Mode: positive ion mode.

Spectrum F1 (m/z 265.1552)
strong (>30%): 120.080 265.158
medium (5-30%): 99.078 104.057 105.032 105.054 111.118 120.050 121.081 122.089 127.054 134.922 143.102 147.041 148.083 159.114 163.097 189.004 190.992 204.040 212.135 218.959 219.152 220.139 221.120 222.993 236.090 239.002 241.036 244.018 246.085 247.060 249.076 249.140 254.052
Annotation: Ion C14H21N2O3+, likely [M+H]+ of C14H20N2O3; structure open. Class: Carboxylic acids and derivatives. Retention time: 1.4 min.
Structure candidates for C14H20N2O3 [M+H]+, most likely first: Phenylalanylvaline, CC(C)C(NC(=O)C(N)Cc1ccccc1)C(=O)O (0.15); something else (0.85)

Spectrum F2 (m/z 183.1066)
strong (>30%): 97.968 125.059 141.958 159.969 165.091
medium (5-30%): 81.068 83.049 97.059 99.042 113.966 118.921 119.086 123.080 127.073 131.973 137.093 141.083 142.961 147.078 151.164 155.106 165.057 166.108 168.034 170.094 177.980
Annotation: Likely inorganic or metal-containing ion. A better scan would help confirm this. Retention time: 1.4 min.

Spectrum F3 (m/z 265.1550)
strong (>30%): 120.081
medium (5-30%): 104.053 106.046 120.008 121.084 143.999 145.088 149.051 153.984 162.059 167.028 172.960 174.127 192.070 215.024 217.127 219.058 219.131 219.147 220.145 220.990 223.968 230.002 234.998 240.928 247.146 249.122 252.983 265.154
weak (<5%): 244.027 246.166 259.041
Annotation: Ion C14H21N2O3+, likely [M+H]+ of C14H20N2O3; structure open. Class: Carboxylic acids and derivatives. Retention time: 1.4 min.
Structure candidates for C14H20N2O3 [M+H]+, most likely first: Phenylalanylvaline, CC(C)C(NC(=O)C(N)Cc1ccccc1)C(=O)O (0.19); something else (0.81)

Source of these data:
Sample origin: Homo sapiens
Acquired on: maXis
Material: feces
Study: Danone fermentation study
Keywords: fecal, fermentation, fermented foods
